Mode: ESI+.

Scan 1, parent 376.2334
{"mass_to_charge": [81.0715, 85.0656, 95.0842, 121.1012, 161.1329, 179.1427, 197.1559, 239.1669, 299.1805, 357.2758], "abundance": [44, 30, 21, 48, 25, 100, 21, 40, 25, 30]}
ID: Tentative composition C18H34NO7+. tR 224 s.

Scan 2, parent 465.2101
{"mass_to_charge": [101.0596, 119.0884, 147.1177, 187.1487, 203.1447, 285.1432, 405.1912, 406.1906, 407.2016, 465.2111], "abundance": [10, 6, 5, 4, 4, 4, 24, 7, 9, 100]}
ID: Tentative composition C22H34NaO9+. tR 224 s.

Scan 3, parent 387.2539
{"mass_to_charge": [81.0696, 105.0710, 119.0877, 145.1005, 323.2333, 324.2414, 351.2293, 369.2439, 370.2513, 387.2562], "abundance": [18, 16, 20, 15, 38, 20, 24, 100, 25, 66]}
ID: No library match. Formula: undetermined. Neutral losses: H2O to 369.2439. Low-mass fragments fit 81.0696 C6H9+. tR 225 s.

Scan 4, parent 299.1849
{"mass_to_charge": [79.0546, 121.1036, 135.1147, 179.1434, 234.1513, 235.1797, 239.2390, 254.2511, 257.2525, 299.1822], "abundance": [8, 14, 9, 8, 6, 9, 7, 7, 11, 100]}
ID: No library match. Formula: undetermined. Low-mass fragments fit 79.0546 C6H7+. tR 225 s.

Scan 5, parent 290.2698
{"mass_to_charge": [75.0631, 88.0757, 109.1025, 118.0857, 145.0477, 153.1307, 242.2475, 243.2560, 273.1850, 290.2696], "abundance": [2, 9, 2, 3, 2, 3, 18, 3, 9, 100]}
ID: Tentative composition C16H36NO3+. tR 226 s.

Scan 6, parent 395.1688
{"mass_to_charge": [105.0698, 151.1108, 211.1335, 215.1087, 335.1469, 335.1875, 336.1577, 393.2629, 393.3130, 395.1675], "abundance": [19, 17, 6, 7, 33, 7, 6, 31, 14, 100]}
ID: Tentative composition C18H28NaO8+. This scan alone may not settle the call. tR 226 s.

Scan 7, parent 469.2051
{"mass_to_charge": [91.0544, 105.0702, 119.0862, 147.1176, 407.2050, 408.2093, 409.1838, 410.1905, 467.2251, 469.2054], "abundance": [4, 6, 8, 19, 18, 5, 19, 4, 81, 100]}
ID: Tentative composition C21H34NaO10+. This scan alone may not settle the call. tR 229 s.

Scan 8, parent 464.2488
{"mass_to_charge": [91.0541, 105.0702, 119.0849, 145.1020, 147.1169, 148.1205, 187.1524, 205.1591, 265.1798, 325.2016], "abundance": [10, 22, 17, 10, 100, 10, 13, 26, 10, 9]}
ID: Tentative composition C21H38NO10+. tR 229 s.

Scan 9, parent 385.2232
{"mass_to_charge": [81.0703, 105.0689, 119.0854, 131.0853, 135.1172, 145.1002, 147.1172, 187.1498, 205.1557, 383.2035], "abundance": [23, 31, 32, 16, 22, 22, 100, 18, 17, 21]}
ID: Likely formula C20H32O7 ([M+H]+, ion C20H33O7+). tR 230 s.

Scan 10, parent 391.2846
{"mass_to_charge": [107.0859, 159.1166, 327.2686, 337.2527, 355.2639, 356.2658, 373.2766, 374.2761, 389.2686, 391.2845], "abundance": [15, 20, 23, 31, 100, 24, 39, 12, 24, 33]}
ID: Likely formula C24H38O4 ([M+H]+, ion C24H39O4+). Likely class: Steroids and steroid derivatives. tR 233 s.
Ranked candidates for C24H38O4 [M+H]+: 11% 3beta,6beta-Dihydroxychol-4-en-24-oic Acid, CC(CCC(=O)O)C1CCC2C3CC(O)C4=CC(O)CCC4(C)C3CCC12C; 9% 3beta,7beta-Dihydroxychol-5-en-24-oic Acid, CC(CCC(=O)O)C1CCC2C3C(O)C=C4CC(O)CCC4(C)C3CCC12C; 5% 3beta-Hydroxy-11-oxo-5beta-cholan-24-oic Acid, CC(CCC(=O)O)C1CCC2C3CCC4CC(O)CCC4(C)C3C(=O)CC12C; 75% none of these

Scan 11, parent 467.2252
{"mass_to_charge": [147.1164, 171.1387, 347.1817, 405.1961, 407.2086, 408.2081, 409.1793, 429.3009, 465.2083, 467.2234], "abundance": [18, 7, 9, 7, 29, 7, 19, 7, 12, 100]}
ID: Tentative composition C22H36NaO9+. tR 233 s.

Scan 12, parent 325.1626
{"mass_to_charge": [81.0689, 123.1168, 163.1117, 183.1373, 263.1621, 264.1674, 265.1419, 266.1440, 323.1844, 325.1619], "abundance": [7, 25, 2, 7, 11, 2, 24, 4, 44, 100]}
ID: Likely formula C15H26O6 ([M+Na]+, ion C15H26NaO6+). tR 234 s.
Ranked candidates for C15H26O6 [M+Na]+: 8% 2,2-bis(acetyloxymethyl)heptyl acetate, CCCCCC(COC(C)=O)(COC(C)=O)COC(C)=O; 8% (3,6-diacetyloxy-2,4-dimethylheptyl) acetate, CC(=O)OCC(C)C(OC(C)=O)C(C)CC(C)OC(C)=O; 84% none of these

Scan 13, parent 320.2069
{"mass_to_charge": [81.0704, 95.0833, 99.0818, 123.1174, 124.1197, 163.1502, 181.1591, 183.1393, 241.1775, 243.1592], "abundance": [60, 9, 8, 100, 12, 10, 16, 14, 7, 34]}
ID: Likely formula C15H26O6 ([M+NH4]+, ion C15H30NO6+). This scan alone may not settle the call. tR 236 s.

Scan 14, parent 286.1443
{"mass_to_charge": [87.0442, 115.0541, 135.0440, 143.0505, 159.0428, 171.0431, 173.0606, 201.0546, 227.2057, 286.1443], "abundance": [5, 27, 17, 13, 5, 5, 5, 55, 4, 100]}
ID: The ion is C17H20NO3+. Likely class: Benzodioxoles. This scan alone may not settle the call. tR 237 s.

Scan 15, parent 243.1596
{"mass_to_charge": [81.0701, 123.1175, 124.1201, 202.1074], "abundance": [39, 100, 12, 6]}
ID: Tentative composition C13H23O4+. This scan alone may not settle the call. tR 237 s.

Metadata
Species: Homo sapiens
Acquired on: maXis
Method: RP C18 LC-MS/MS positive, maXis qTOF
Extract: 90% ethanol
Material: feces (swab extract)
Title: AMG 500 antibiotics 09222016
